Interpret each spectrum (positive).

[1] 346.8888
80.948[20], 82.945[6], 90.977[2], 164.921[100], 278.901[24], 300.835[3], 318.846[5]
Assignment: Reads as inorganic or metal-containing ion. tR 0.6 min.

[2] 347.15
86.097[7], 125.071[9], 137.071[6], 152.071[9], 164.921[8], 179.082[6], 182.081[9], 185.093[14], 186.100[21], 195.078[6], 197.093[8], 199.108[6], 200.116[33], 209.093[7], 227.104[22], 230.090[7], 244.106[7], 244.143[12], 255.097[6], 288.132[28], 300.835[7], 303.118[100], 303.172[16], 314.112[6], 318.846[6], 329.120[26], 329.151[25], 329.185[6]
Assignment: Fragments with one fitting formula: 137.071 C7H9N2O+, 125.071 C6H9N2O+, 86.097 C5H12N+. tR 0.7 min.

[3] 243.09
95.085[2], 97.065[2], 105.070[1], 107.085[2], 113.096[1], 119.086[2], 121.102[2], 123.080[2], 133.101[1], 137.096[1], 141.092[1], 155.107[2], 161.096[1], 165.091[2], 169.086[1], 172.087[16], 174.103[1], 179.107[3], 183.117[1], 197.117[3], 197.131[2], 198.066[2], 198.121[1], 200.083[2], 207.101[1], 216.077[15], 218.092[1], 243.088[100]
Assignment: Fragments with one fitting formula: 165.091 C10H13O2+, 155.107 C9H15O2+, 141.092 C8H13O2+, 137.096 C9H13O+, 121.102 C9H13+, 119.086 C9H11+, 113.096 C7H13O+, 107.085 C8H11+, 105.070 C8H9+, 97.065 C6H9O+, 95.085 C7H11+. tR 5.3 min.

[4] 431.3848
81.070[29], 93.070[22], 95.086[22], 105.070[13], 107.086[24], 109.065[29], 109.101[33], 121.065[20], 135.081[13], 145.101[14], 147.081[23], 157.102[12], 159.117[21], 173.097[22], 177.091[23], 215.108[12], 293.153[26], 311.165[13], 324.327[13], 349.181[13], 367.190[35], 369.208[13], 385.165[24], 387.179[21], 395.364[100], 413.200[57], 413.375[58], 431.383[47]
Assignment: Fragments with one fitting formula: 159.117 C12H15+, 135.081 C9H11O+, 121.065 C8H9O+, 109.101 C8H13+, 109.065 C7H9O+, 107.086 C8H11+, 105.070 C8H9+, 95.086 C7H11+, 93.070 C7H9+, 81.070 C6H9+. tR 6.8 min.

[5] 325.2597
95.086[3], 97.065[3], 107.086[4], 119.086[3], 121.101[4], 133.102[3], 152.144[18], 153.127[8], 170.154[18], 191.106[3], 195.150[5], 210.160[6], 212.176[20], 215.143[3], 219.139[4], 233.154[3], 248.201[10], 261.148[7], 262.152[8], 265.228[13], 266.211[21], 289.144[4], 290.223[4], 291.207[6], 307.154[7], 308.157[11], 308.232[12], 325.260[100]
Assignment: Fragments with one fitting formula: 170.154 C10H20NO+, 152.144 C10H18N+, 121.101 C9H13+, 119.086 C9H11+, 107.086 C8H11+, 97.065 C6H9O+, 95.086 C7H11+. tR 6.8 min.

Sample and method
Source given for the study: environmental samples
Acquired on: Q Exactive
Study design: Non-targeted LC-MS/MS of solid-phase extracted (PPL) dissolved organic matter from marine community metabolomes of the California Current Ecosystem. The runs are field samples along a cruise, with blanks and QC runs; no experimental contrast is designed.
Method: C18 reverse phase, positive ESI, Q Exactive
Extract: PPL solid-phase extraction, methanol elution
Material: seawater dissolved organic matter
Data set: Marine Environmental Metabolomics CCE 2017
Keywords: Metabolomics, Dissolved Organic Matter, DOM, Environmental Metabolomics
